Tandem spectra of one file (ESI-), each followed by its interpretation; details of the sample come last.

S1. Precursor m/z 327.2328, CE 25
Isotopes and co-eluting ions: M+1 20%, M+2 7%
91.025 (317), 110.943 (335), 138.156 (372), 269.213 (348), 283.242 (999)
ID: Ion formula C22H31O2-; adduct and structure open. May be an in-source fragment. It comes off at 19.6 min.

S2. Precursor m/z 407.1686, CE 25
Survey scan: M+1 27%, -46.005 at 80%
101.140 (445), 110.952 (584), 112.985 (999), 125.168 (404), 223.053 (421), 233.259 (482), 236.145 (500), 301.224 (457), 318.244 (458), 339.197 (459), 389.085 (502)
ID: Ion formula C19H26F3O6-; adduct and structure open. This ion alone may not settle the call. Much of the strong signal is not assigned to this ion. It comes off at 19.6 min.

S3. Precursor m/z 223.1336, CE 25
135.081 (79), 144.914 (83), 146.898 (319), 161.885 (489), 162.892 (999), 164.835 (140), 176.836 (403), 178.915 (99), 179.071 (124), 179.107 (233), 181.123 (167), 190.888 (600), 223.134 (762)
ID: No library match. No confident formula. The spectrum may be mixed. It comes off at 19.6 min.

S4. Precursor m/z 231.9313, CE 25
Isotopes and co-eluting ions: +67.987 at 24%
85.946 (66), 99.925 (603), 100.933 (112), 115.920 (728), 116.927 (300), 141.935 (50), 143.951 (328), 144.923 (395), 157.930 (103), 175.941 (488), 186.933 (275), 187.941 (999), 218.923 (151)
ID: Reads as inorganic or metal-containing ion. Confidence 0.80. It comes off at 19.6 min.

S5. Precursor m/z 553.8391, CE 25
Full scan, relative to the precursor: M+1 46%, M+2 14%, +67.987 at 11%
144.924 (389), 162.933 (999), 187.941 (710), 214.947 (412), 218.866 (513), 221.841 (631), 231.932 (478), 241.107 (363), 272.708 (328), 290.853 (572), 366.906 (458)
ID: Reads as inorganic or metal-containing ion. Confidence 0.80. It comes off at 19.8 min.

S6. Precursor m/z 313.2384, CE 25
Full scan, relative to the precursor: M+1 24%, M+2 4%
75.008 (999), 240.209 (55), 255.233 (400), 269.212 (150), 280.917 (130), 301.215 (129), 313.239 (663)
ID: Ion C18H33O4-, likely [M-H]- of C18H34O4; structure open. It comes off at 19.7 min.

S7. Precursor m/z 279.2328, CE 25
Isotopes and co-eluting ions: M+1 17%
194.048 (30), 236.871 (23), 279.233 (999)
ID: Tentative composition C18H31O2-. A better scan would help confirm this. It comes off at 19.7 min.

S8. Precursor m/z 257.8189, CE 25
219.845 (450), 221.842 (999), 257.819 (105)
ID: Reads as inorganic or metal-containing ion. Confidence 0.80. It comes off at 19.7 min.

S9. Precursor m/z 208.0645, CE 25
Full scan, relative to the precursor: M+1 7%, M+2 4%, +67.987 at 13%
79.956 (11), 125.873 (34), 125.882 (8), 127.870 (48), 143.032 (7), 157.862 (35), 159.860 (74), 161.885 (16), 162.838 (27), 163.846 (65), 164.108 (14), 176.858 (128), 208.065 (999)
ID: Reads as inorganic or metal-containing ion. Confidence 0.80. It comes off at 19.8 min.

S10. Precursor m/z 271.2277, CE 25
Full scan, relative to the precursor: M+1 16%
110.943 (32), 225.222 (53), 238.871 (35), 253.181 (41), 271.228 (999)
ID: Ion formula C16H31O3-; adduct and structure open. It comes off at 19.8 min.

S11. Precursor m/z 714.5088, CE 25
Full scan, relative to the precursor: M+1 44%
76.093 (123), 255.234 (324, C16H31O2-), 279.233 (999, C18H31O2-), 301.198 (167), 301.234 (390), 714.503 (288, precursor)
ID: Ion C39H73NO8P-, likely [M-H]- of C39H74NO8P; structure open. Likely class: Glycerophospholipids. Confidence 0.95. It comes off at 19.7 min.

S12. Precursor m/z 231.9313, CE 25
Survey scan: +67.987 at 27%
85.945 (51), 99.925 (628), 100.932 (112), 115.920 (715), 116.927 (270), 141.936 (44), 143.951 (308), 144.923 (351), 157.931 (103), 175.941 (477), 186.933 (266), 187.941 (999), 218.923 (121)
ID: Reads as inorganic or metal-containing ion. Confidence 0.80. It comes off at 19.8 min.

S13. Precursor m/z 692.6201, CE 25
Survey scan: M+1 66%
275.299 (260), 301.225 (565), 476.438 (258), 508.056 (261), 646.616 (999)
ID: Ion formula C43H82NO5-; adduct and structure open. It comes off at 19.8 min.

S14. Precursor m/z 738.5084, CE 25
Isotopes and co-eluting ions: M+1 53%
255.232 (499, C16H31O2-), 301.214 (339), 303.234 (999, C20H31O2-), 615.122 (156), 702.022 (163), 726.232 (146), 738.509 (283, precursor)
ID: Ion C41H73NO8P-, likely [M-H]- of C41H74NO8P; structure open. Likely class: Glycerophospholipids. A better scan would help confirm this. Confidence 0.93. It comes off at 19.7 min.

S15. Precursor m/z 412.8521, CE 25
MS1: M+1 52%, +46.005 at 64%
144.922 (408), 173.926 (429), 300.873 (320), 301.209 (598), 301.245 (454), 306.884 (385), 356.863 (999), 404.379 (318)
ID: Reads as inorganic or metal-containing ion. Confidence 0.80. It comes off at 19.8 min.

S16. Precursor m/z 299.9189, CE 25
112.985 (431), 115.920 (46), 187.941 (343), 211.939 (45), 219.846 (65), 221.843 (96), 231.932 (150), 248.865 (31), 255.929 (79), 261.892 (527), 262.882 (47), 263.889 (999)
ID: Reads as inorganic or metal-containing ion. Confidence 0.80. The spectrum may be mixed. It comes off at 19.8 min.

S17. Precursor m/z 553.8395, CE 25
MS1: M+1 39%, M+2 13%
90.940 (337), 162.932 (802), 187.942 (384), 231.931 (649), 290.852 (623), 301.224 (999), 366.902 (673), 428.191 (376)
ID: Reads as inorganic or metal-containing ion. Confidence 0.65. It comes off at 19.7 min.

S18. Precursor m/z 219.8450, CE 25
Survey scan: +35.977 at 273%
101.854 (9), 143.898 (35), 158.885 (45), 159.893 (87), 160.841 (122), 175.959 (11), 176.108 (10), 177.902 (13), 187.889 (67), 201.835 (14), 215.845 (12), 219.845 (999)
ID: Reads as inorganic or metal-containing ion. A better scan would help confirm this. Confidence 0.78. It comes off at 19.8 min.

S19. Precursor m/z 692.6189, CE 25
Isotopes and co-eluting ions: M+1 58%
87.867 (321), 111.907 (228), 279.909 (232), 646.615 (999, C42H80NO3- (loss of CH2O2))
ID: Tentative composition C43H82NO5-. Confidence 0.53. It comes off at 19.7 min.

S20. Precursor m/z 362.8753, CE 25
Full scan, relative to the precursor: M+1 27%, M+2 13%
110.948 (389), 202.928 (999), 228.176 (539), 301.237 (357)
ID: Reads as inorganic or metal-containing ion. A better scan would help confirm this. Confidence 0.78. It comes off at 19.7 min.

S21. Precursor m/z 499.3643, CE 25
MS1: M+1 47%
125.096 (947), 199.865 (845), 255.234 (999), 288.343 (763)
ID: Tentative composition C28H51O7-. Much of the strong signal is not assigned to this ion. It comes off at 19.7 min.

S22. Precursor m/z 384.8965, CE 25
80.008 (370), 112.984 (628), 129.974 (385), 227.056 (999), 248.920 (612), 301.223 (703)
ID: Reads as inorganic or metal-containing ion. A better scan would help confirm this. Confidence 0.78. It comes off at 19.7 min.

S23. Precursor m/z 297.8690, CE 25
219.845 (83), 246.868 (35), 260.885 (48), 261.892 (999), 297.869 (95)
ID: Reads as inorganic or metal-containing ion. Confidence 0.80. It comes off at 19.7 min.

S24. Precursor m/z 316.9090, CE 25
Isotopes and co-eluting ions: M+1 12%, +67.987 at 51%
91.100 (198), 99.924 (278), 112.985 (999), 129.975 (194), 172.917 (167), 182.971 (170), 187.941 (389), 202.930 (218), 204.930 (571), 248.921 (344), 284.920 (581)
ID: Reads as inorganic or metal-containing ion. Confidence 0.80. It comes off at 19.7 min.

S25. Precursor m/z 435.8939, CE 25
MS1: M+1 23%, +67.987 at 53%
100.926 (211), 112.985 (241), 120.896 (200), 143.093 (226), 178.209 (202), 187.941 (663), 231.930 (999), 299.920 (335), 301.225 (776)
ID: Reads as inorganic or metal-containing ion. Confidence 0.80. It comes off at 19.7 min.

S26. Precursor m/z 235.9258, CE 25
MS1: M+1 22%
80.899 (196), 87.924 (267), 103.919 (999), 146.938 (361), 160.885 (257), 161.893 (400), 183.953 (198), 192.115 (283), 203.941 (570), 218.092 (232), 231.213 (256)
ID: Reads as inorganic or metal-containing ion. Confidence 0.80. It comes off at 19.6 min.

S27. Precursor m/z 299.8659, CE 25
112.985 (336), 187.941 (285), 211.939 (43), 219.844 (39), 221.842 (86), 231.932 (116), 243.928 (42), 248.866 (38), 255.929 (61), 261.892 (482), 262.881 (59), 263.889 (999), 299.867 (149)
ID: Reads as inorganic or metal-containing ion. Confidence 0.80. It comes off at 19.7 min.

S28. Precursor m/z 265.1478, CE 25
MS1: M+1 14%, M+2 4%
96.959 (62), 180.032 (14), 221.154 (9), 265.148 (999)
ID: Tentative composition C12H25O4S-. It comes off at 19.7 min.

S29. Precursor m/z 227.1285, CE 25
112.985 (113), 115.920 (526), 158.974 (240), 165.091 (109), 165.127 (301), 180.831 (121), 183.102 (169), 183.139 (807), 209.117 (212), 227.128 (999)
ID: Tentatively the lipid FA 12:2;O2 (C12H20O4, [M-H]-). The spectrum may be mixed. It comes off at 19.7 min.

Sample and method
Organism or sample type: Mus musculus
Acquired on: Thermo Q Exactive Plus Orbitrap
Preparation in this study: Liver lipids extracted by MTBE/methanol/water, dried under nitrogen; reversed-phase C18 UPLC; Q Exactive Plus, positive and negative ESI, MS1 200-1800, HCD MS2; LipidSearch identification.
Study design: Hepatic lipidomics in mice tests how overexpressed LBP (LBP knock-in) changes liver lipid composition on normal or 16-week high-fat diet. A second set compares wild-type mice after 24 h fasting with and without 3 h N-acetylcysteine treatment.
This injection: treatment: 24 h fasting then N-acetylcysteine; method: negative mode, reversed phase C18; genotype: wild type; material: liver; time: 3 h NAC
Data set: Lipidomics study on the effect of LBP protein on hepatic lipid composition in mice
